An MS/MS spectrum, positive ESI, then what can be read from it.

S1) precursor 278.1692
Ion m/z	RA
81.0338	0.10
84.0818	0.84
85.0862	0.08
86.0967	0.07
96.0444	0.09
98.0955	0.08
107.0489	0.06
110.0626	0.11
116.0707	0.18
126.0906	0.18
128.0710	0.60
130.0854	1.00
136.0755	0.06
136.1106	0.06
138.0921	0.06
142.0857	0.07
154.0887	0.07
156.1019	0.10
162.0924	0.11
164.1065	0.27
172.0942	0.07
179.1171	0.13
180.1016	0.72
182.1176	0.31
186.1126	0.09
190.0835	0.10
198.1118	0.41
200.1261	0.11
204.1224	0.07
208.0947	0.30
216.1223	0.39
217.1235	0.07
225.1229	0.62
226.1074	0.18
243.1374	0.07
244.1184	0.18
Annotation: Low-mass fragments fit 156.1019 C8H14NO2+, 142.0857 C7H12NO2+, 116.0707 C5H10NO2+, 86.0967 C5H12N+. Elutes at 0.2 min.

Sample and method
Sample origin: Mus musculus
Mass spectrometer: impact
Material: caecum tissue
Extract: methanol-water (1:1)
Method: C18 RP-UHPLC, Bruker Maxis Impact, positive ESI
Health: healthy
Data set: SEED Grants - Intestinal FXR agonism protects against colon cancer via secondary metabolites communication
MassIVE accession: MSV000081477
